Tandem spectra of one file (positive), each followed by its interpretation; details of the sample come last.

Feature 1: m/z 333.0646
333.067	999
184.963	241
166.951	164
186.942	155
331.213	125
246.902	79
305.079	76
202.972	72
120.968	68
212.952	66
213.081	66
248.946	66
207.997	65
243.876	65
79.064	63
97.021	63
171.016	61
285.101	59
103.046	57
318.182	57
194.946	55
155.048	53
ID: Tentative composition C12H14N4NaO4S+. This ion alone may not settle the call. It comes off at 165 s.

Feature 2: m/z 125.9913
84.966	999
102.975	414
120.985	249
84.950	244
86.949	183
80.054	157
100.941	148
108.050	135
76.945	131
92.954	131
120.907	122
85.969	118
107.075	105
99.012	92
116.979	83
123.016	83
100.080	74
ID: Reads as inorganic or metal-containing ion. This scan alone may not settle the call. It comes off at 174 s.

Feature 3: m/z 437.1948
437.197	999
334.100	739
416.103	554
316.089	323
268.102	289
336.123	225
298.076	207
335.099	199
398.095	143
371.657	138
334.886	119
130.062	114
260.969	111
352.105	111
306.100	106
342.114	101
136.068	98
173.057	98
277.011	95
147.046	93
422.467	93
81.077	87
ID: Tentative composition C24H30NaO6+. This ion alone may not settle the call. Much of the strong signal is not assigned to this ion. It comes off at 198 s.

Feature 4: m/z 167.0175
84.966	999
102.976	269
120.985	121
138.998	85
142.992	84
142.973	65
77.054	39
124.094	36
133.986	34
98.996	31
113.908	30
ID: Reads as inorganic or metal-containing ion. It comes off at 203 s.

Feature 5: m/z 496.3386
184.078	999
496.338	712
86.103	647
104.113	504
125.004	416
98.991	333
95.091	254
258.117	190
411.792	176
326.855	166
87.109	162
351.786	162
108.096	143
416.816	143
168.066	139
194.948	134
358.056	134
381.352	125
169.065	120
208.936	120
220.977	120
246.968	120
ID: Tentative composition C24H51NO7P+. Much of the strong signal is not assigned to this ion. It comes off at 210 s.

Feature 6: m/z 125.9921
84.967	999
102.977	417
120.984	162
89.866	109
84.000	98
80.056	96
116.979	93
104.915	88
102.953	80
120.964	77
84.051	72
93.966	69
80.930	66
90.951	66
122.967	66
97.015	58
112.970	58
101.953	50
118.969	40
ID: Reads as inorganic or metal-containing ion. It comes off at 216 s.

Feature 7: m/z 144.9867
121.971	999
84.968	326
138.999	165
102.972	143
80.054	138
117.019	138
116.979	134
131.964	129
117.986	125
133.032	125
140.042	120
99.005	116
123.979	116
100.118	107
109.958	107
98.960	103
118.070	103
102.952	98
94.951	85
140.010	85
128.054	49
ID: Reads as inorganic or metal-containing ion. This scan alone may not settle the call. It comes off at 227 s.

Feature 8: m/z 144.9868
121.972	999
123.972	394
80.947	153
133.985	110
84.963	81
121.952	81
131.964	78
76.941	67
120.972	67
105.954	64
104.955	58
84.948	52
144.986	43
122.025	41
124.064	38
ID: Reads as inorganic or metal-containing ion. It comes off at 255 s.

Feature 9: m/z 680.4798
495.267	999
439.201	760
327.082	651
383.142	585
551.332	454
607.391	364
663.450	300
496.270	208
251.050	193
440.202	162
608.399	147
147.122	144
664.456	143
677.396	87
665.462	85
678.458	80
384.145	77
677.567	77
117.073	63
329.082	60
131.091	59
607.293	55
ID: [M+NH4]+ of C42H63O4P; best candidate, uncertain: Tris(2,4-di-tert-butylphenyl)phosphate, CC(C)(C)c1ccc(OP(=O)(Oc2ccc(C(C)(C)C)cc2C(C)(C)C)Oc2ccc(C(C)(C)C)cc2C(C)(C)C)c(C(C)(C)C)c1. Likely class: Organic phosphoric acids and derivatives. It comes off at 299 s.
Chance of each structure for C42H63O4P [M+NH4]+: Tris(2,4-di-tert-butylphenyl)phosphate, CC(C)(C)c1ccc(OP(=O)(Oc2ccc(C(C)(C)C)cc2C(C)(C)C)Oc2ccc(C(C)(C)C)cc2C(C)(C)C)c(C(C)(C)C)c1 0.69; something else 0.31
Assigned peaks: 383.142 C22H24O4P+; 495.267 C30H40O4P+; 551.332 C34H48O4P+; 607.391 C38H56O4P+

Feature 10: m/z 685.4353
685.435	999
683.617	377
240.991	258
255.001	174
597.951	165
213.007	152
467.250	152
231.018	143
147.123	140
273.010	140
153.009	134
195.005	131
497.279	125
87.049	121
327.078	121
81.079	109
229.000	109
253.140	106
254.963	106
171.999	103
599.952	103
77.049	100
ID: Tentative composition C42H63NaO4P+. This ion alone may not settle the call. It comes off at 310 s.

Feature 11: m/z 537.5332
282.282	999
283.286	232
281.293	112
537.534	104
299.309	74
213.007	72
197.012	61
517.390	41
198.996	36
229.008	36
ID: [M+H]+ of C34H68N2O2; a weak lead is N-[2-(hexadecanoylamino)ethyl]hexadecanamide, CCCCCCCCCCCCCCCC(=O)NCCNC(=O)CCCCCCCCCCCCCCC or something close to it. This scan alone may not settle the call. It comes off at 328 s.
Chance of each structure for C34H68N2O2 [M+H]+: N-[2-(hexadecanoylamino)ethyl]hexadecanamide, CCCCCCCCCCCCCCCC(=O)NCCNC(=O)CCCCCCCCCCCCCCC 0.64; something else 0.36
Assigned peaks: 282.282 C18H36NO+; 299.309 C18H39N2O+; 537.534 C34H69N2O2+ (precursor)

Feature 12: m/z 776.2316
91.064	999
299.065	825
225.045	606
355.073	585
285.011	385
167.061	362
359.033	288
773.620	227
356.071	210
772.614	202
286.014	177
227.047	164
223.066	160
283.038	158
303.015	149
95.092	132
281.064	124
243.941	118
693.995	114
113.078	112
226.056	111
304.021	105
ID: Reads as siloxane background ion. It comes off at 331 s.

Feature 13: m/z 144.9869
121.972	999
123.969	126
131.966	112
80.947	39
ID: Reads as inorganic or metal-containing ion. It comes off at 339 s.

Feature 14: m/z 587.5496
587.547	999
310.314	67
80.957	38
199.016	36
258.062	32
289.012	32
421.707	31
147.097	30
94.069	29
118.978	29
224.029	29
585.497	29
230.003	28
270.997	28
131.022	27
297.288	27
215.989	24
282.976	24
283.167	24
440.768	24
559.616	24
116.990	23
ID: The ion is C36H72N2NaO2+. This ion alone may not settle the call. It comes off at 349 s.

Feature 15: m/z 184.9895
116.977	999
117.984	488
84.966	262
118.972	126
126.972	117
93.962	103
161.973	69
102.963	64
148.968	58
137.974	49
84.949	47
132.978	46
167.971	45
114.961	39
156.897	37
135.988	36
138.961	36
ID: Reads as inorganic or metal-containing ion. It comes off at 377 s.

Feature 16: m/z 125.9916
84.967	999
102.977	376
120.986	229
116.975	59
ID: Reads as inorganic or metal-containing ion. It comes off at 378 s.

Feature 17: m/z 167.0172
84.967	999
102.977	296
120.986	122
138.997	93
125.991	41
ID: Reads as inorganic or metal-containing ion. It comes off at 378 s.

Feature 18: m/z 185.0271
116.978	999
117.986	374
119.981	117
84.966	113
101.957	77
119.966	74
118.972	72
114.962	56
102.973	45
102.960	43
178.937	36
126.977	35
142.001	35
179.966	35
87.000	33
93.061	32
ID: Reads as inorganic or metal-containing ion. This scan alone may not settle the call. It comes off at 380 s.

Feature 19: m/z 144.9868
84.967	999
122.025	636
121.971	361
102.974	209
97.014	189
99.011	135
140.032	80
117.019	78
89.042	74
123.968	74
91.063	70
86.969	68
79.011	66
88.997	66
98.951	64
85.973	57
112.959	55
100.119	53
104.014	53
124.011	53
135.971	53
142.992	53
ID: Reads as inorganic or metal-containing ion. It comes off at 388 s.

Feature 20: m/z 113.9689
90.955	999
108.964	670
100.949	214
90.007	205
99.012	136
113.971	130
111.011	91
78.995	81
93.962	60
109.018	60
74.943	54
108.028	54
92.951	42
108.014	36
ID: Reads as inorganic or metal-containing ion. This scan alone may not settle the call. It comes off at 392 s.

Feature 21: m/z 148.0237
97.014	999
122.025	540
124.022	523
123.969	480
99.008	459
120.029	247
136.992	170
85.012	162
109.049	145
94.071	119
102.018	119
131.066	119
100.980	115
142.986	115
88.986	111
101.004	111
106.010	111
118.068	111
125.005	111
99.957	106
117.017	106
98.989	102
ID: Tentative composition C4H6NO5+. Much of the strong signal is not assigned to this ion. It comes off at 397 s.

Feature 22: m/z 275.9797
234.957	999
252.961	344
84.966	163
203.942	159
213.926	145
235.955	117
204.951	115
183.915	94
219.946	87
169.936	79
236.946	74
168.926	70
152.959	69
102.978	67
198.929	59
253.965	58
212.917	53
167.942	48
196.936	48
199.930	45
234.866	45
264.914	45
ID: Reads as inorganic or metal-containing ion. This scan alone may not settle the call. It comes off at 399 s.

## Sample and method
Acquired on: impact
Preparation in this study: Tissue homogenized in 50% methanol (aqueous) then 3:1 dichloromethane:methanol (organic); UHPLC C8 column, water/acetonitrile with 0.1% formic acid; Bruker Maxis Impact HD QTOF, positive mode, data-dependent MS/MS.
Study design: Mouse ears were infected intradermally with Leishmania major or left uninfected, and tissue from the lesion center and the surrounding edge was collected 8 weeks later. The study asks how infection changes host tissue metabolite profiles, mainly glycerophosphocholines.
Method: aqueous extract, LC-MS positive
Run type: standard
Material: standard mix: sulfamethazine, sulfadimethoxine, sulfachloropyridazine, coumarin-314, sulfamethizole, amitriptyline
Data set: Leishmania major ear infection Apr 2017
MassIVE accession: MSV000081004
